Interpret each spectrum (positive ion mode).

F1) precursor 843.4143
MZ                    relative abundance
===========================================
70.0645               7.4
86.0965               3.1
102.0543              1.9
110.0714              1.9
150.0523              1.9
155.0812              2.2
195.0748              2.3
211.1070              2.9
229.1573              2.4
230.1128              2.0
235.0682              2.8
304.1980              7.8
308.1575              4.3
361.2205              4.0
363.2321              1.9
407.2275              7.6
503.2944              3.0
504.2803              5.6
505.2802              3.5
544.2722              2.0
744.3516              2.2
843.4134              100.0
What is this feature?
Low-mass fragments fit 110.0714 C5H8N3+, 86.0965 C5H12N+. Often a marker: 110.0714 (histidine immonium), 86.0965 (leucine or isoleucine immonium); isomers are possible. No formula scored well. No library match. RT 566 s.

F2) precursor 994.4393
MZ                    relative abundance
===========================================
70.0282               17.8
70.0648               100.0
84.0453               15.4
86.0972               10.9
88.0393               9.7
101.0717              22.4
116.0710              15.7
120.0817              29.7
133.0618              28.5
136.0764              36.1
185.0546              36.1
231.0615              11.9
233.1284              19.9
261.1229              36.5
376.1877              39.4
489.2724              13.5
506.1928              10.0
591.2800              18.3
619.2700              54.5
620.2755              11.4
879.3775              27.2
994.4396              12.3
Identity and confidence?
Low-mass fragments fit 136.0764 C8H10NO+, 116.0710 C5H10NO2+, 88.0393 C3H6NO2+, 70.0648 C4H8N+. Often a marker: 136.0764 (tyrosine immonium), 70.0648 (proline immonium); isomers are possible. No formula scored well. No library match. RT 566 s.

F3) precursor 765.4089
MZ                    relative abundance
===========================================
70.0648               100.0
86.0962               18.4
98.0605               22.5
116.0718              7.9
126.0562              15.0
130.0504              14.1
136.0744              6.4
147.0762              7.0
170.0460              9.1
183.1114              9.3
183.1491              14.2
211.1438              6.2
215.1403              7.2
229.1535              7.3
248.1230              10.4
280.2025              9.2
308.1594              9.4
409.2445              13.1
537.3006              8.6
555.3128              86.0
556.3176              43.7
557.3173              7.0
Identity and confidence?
Low-mass fragments fit 147.0762 C5H11N2O3+, 130.0504 C5H8NO3+, 98.0605 C5H8NO+, 86.0962 C5H12N+, 70.0648 C4H8N+. Often a marker: 86.0962 (leucine or isoleucine immonium), 70.0648 (proline immonium); isomers are possible. No formula scored well. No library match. RT 567 s.

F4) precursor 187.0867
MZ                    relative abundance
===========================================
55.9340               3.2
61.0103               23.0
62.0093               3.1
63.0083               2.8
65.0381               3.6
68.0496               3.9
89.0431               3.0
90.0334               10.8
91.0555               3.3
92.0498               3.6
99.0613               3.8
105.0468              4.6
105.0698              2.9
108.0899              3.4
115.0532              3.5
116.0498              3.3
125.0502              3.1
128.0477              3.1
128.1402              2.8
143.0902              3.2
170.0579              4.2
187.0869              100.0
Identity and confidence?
Ion C11H11N2O+, likely [M+H]+ of C11H10N2O; structure open. RT 567 s.

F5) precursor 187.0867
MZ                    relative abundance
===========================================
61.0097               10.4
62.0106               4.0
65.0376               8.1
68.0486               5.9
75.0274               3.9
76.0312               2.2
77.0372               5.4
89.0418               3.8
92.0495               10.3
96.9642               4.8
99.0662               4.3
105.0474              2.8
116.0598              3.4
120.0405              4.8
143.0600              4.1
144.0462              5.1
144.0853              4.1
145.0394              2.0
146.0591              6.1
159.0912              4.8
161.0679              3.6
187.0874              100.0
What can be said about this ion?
Neutral losses: CO to 159.0912, C3H6 to 145.0394. The ion is C11H11N2O+. RT 567 s.

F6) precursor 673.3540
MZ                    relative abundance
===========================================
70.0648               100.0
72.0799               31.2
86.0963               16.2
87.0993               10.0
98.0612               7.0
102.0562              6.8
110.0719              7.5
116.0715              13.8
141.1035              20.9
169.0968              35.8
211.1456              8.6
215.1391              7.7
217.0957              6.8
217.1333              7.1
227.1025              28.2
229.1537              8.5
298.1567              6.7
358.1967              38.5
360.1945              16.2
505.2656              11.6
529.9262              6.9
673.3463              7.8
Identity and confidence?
Low-mass fragments fit 86.0963 C5H12N+, 70.0648 C4H8N+. Often a marker: 86.0963 (leucine or isoleucine immonium), 70.0648 (proline immonium); isomers are possible. No formula scored well. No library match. RT 567 s.

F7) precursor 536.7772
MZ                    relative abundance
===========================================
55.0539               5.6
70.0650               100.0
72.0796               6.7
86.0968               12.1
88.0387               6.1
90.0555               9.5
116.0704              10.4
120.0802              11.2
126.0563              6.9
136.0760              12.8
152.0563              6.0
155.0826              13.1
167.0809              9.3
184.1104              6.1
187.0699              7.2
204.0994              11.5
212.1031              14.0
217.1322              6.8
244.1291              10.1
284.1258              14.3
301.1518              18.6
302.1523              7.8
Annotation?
Low-mass fragments fit 136.0760 C8H10NO+, 116.0704 C5H10NO2+, 90.0555 C3H8NO2+, 86.0968 C5H12N+, 70.0650 C4H8N+, 55.0539 C4H7+. Often a marker: 70.0650 (proline immonium); isomers are possible. No formula scored well. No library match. RT 568 s.

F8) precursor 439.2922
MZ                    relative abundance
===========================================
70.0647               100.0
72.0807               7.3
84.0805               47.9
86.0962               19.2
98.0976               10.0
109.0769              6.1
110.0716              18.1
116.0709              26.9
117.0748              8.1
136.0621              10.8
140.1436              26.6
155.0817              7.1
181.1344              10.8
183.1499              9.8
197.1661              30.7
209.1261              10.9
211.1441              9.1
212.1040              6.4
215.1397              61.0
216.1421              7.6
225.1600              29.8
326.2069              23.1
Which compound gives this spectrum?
Fragments: 225.1600 C12H21N2O2+, 215.1397 C10H19N2O3+, 197.1661 C11H21N2O+, 116.0709 C5H10NO2+, 84.0805 C5H10N+, 70.0647 C4H8N+. Ion C22H39N4O5+, likely [M+H]+ of C22H38N4O5; structure open. Estimated probability 0.90. RT 568 s.

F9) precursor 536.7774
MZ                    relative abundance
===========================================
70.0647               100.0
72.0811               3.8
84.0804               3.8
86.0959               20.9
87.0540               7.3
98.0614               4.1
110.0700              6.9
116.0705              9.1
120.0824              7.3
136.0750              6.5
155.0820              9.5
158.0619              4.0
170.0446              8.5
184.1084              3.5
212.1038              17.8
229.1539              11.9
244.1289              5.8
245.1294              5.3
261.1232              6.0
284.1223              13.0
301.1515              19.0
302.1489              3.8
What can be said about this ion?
Low-mass fragments fit 155.0820 C7H11N2O2+, 116.0705 C5H10NO2+, 70.0647 C4H8N+. Often a marker: 70.0647 (proline immonium); isomers are possible. No formula scored well. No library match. RT 568 s.

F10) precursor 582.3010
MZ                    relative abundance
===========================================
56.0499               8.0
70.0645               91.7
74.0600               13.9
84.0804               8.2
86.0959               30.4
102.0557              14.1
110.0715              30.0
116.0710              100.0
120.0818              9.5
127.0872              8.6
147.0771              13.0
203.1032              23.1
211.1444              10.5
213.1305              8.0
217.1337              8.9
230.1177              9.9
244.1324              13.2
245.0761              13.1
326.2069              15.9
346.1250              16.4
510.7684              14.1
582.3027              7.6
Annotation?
Low-mass fragments fit 147.0771 C5H11N2O3+, 127.0872 C6H11N2O+, 116.0710 C5H10NO2+, 110.0715 C5H8N3+, 102.0557 C4H8NO2+, 84.0804 C5H10N+, 74.0600 C3H8NO+, 56.0499 C3H6N+. Often a marker: 110.0715 (histidine immonium); isomers are possible. No formula scored well. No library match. RT 569 s.

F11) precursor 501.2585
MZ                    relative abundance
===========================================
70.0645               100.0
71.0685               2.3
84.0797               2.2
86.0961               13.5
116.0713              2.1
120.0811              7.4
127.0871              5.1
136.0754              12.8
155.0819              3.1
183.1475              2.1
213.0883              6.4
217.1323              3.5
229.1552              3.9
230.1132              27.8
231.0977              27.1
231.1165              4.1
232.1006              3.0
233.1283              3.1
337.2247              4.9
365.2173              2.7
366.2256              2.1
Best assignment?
Low-mass fragments fit 127.0871 C6H11N2O+, 120.0811 C8H10N+, 86.0961 C5H12N+. No formula scored well. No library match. RT 569 s.

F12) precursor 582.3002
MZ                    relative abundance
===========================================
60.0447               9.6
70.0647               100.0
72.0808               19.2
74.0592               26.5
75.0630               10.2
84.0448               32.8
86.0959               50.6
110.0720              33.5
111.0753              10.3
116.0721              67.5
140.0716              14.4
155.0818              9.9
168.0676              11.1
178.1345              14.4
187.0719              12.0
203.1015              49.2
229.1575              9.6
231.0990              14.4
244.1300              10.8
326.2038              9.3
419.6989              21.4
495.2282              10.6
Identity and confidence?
Low-mass fragments fit 155.0818 C7H11N2O2+, 84.0448 C4H6NO+, 72.0808 C4H10N+, 70.0647 C4H8N+, 60.0447 C2H6NO+. Often a marker: 84.0448 (glutamate or glutamine fragment), 70.0647 (proline immonium); isomers are possible. No formula scored well. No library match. RT 569 s.

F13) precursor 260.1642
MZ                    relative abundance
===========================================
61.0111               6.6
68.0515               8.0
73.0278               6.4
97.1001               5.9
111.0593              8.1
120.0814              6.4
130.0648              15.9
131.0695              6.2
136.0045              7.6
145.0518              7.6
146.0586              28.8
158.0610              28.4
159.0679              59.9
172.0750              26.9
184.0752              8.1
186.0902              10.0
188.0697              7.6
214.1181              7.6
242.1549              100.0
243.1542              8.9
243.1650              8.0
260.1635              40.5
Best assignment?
Neutral losses: H2O to 242.1549. Fragment formulas: 242.1549 C16H20NO+, 158.0610 C10H8NO+. Ion C16H22NO2+, likely [M+H]+ of C16H21NO2; structure open. Estimated probability 0.82. RT 569 s.

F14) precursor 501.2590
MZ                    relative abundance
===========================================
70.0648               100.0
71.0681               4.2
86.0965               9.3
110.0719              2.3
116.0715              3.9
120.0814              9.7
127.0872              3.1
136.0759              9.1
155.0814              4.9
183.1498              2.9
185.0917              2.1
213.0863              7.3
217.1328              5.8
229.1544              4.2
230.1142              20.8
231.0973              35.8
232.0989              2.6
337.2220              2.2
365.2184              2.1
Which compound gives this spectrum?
Low-mass fragments fit 136.0759 C8H10NO+, 120.0814 C8H10N+, 86.0965 C5H12N+, 70.0648 C4H8N+. Often a marker: 70.0648 (proline immonium); isomers are possible. No formula scored well. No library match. RT 570 s.

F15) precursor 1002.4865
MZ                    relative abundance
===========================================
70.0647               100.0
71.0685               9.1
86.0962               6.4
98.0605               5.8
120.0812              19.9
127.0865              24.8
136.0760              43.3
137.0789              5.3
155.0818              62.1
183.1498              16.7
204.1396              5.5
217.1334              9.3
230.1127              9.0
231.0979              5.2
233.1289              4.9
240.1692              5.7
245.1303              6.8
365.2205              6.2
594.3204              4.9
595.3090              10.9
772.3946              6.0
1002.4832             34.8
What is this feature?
Low-mass fragments fit 155.0818 C7H11N2O2+, 136.0760 C8H10NO+, 127.0865 C6H11N2O+, 120.0812 C8H10N+, 98.0605 C5H8NO+, 86.0962 C5H12N+, 70.0647 C4H8N+. Often a marker: 136.0760 (tyrosine immonium), 120.0812 (phenylalanine immonium), 70.0647 (proline immonium); isomers are possible. No formula scored well. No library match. RT 570 s.

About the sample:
Source: Pseudomonas aeruginosa
MS platform: timsTOF Pro
This injection: material: bacterial cell pellet; strain: isolate MHH17704; time: grown to OD600 about 2; medium: LB medium; extract: methanol; method: reversed-phase C18 LC-MS, ESI positive, timsTOF Pro
Data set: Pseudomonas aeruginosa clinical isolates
